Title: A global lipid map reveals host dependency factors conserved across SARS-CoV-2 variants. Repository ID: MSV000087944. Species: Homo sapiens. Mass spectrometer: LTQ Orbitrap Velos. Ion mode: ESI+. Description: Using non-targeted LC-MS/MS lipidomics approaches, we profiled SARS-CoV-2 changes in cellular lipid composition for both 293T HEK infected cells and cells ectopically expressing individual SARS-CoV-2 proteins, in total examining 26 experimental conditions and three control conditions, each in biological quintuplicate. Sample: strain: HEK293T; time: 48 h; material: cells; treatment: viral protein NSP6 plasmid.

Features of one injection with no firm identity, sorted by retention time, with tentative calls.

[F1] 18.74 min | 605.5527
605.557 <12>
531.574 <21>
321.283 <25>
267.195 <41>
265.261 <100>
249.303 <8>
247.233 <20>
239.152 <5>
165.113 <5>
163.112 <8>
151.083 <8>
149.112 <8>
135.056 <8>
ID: Ion formula probably C39H73O4+. A better scan would help confirm this. Much of the strong signal is not assigned to this ion.

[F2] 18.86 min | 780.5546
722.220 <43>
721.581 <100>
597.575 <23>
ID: Ion formula probably C42H80NNaO8P+. A better scan would help confirm this.

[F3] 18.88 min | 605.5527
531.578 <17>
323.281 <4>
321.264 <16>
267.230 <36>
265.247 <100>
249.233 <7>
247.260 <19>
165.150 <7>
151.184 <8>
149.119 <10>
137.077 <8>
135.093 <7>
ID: Ion formula probably C39H73O4+. A better scan would help confirm this. Much of the strong signal is not assigned to this ion.

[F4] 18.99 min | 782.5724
723.541 <19>
722.571 <49>
721.558 <7> <C43H78O6P+>
598.550 <7>
184.041 <100> <C11H6NO2+>
ID: Likely the lipid PC 36:4 (C44H80NO8P, [M+H]+). (p = 0.84)

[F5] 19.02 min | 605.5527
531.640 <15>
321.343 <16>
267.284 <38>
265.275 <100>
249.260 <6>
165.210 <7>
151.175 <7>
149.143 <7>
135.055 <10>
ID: Ion formula probably C39H73O4+. A better scan would help confirm this. Much of the strong signal is not assigned to this ion.

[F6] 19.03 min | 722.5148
704.529 <17>
364.313 <100>
359.291 <35>
185.061 <4> <C12H9O2+>
184.078 <16>
ID: Ion formula probably C41H73NO7P+. A better scan would help confirm this. (p = 0.72)

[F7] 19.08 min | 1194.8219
899.607 <26> <C56H83O9+>
843.544 <23> <C52H75O9+>
823.412 <4>
787.482 <25> <C48H67O9+>
731.419 <71> <C44H59O9+>
729.294 <13> <C41H45O12+>
711.282 <9>
675.356 <66> <C40H51O9+>
619.293 <60>
563.230 <100>
527.303 <6>
471.241 <6> <C27H35O7+>
415.178 <12> <C23H27O7+>
219.175 <47> <C15H23O+>
205.123 <4> <C13H17O2+>
ID: Ion formula probably C73H112NO12+. (p = 0.35)

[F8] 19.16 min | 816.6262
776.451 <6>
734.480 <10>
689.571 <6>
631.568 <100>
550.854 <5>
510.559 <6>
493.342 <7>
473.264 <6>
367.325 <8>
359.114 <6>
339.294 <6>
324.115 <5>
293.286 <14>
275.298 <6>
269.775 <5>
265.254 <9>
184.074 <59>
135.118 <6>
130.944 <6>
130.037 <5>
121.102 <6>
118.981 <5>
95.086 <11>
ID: Low-mass fragments fit 135.118 C10H15+, 121.102 C9H13+, 95.086 C7H11+.

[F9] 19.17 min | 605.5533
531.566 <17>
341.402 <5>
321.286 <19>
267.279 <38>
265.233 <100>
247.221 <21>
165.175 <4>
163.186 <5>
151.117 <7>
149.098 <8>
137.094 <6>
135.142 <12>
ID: Ion formula probably C39H73O4+. A better scan would help confirm this. Much of the strong signal is not assigned to this ion.

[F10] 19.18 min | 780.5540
780.556 <11> <precursor>
721.483 <25> <C39H71NaO8P+>
597.489 <84>
575.507 <42> <C37H67O4+>
146.983 <100> <C2H5NaO4P+>
ID: Likely formula C42H80NO8P ([M+Na]+, ion C42H80NNaO8P+). Likely class: Glycerophospholipids. (p = 0.83)

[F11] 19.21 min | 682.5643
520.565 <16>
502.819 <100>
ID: The ion is C40H76NO7+. A better scan would help confirm this. Much of the strong signal is not assigned to this ion.

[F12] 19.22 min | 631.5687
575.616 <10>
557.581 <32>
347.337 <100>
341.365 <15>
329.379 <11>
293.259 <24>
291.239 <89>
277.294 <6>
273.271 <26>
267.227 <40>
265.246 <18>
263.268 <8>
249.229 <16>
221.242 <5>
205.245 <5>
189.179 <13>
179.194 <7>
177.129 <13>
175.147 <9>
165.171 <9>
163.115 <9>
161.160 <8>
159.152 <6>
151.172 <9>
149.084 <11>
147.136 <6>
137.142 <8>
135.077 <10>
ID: Ion formula probably C41H75O4+. A better scan would help confirm this. Much of the strong signal is not assigned to this ion.

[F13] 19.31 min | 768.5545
768.556 <7> <precursor>
709.482 <18> <C38H71NaO8P+>
585.488 <59> <C36H66NaO4+>
563.506 <44> <C36H67O4+>
184.074 <31>
146.983 <100> <C2H5NaO4P+>
ID: Likely formula C41H80NO8P ([M+Na]+, ion C41H80NNaO8P+). Likely class: Glycerophospholipids. (p = 0.74)

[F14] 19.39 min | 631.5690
631.570 <100> <precursor>
341.307 <3> <C21H41O3+>
291.270 <10> <C20H35O+>
273.259 <6> <C20H33+>
267.270 <9> <C18H35O+>
177.165 <3> <C13H21+>
175.149 <4> <C13H19+>
165.165 <5> <C12H21+>
161.134 <5> <C12H17+>
151.149 <3> <C11H19+>
149.134 <4> <C11H17+>
147.118 <6> <C11H15+>
139.113 <5> <C9H15O+>
137.133 <7> <C10H17+>
135.118 <8> <C10H15+>
133.102 <6> <C10H13+>
123.118 <20> <C9H15+>
121.102 <10> <C9H13+>
119.086 <4> <C9H11+>
113.097 <4> <C7H13O+>
111.118 <9> <C8H15+>
109.102 <36> <C8H13+>
107.086 <6> <C8H11+>
105.071 <3> <C8H9+>
97.102 <21> <C7H13+>
95.086 <50> <C7H11+>
93.071 <7> <C7H9+>
91.055 <3> <C7H7+>
ID: Likely formula C41H76O5 ([M+H-H2O]+, ion C41H75O4+). Likely class: Glycerolipids. (p = 0.89)

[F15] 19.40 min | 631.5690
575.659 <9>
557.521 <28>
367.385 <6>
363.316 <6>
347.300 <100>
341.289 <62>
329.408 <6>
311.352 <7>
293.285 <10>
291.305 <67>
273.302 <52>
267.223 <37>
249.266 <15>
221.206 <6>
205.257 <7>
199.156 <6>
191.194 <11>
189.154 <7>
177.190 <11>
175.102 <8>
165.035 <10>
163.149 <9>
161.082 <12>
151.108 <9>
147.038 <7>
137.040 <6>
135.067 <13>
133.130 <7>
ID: Ion formula probably C41H75O4+. Much of the strong signal is not assigned to this ion.

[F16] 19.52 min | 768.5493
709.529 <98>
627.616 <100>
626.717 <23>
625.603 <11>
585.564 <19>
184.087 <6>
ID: Ion formula probably C43H77NO8P+. The selected precursor is its M+2 isotope peak.

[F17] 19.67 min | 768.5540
768.555 <11> <precursor>
709.482 <26> <C38H71NaO8P+>
585.488 <66>
563.506 <45> <C36H67O4+>
184.074 <18>
146.983 <100> <C2H5NaO4P+>
ID: Likely formula C41H80NO8P ([M+Na]+, ion C41H80NNaO8P+). Likely class: Glycerophospholipids. (p = 0.74)

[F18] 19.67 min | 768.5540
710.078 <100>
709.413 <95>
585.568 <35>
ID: Ion formula probably C41H80NNaO8P+. A better scan would help confirm this. Much of the strong signal is not assigned to this ion.

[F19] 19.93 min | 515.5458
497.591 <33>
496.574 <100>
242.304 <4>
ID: Likely inorganic or metal-containing ion. (p = 0.65)
